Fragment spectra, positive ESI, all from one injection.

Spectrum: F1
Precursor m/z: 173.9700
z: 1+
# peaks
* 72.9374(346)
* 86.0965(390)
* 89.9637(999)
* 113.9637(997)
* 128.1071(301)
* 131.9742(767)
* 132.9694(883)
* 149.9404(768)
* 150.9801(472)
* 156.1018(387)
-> Reads as inorganic or metal-containing ion. Estimated probability 0.80. RT = 0.2 min

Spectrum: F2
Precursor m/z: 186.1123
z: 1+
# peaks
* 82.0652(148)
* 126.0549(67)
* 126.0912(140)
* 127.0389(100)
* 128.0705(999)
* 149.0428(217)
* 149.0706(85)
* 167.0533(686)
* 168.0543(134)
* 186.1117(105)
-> C9H16NO3+; most likely C9H15NO3 as [M+H]+. No structure assigned. Estimated probability 0.73. RT = 0.4 min.
Assigned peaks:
- 82.0652 C5H8N+
- 126.0549 C6H8NO2+ (C3H8O lost)
- 126.0912 C7H12NO+ (C2H4O2 lost)
- 127.0389 C6H7O3+ (C3H9N lost)
- 128.0705 C6H10NO2+ (C3H6O lost)
- 186.1117 C9H16NO3+ (precursor)

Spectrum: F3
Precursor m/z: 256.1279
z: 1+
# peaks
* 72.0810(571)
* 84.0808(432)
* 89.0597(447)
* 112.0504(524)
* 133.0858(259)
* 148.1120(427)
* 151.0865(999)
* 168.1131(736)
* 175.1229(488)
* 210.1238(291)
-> C11H18N3O4+; most likely C11H17N3O4 as [M+H]+. No structure assigned. Estimated probability 0.82. RT = 0.7 min.
Assigned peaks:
- 72.0810 C4H10N+
- 84.0808 C5H10N+
- 89.0597 C4H9O2+
- 112.0504 C4H6N3O+
- 133.0858 C6H13O3+
- 148.1120 C10H14N+
- 151.0865 C8H11N2O+
- 168.1131 C8H14N3O+ (C3H4O3 lost)
- 210.1238 C10H16N3O2+ (CH2O2 lost)
Ranked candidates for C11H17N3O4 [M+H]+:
- CC(=O)NC(CCCCNC(=O)CC#N)C(=O)O (in silico) (0.21)
- none of these (0.79)

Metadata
Species: Homo sapiens
Acquired on: Q Exactive
Preparation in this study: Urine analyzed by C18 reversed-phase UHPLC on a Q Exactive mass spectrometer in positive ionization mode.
Sample: method: C18 RP-UHPLC positive mode, Q Exactive; clinical group: type 1 diabetes; material: urine
Study: SEED Grants - - Urine
Keywords: GNPS, Urine, SEED Grants, Metabolomics
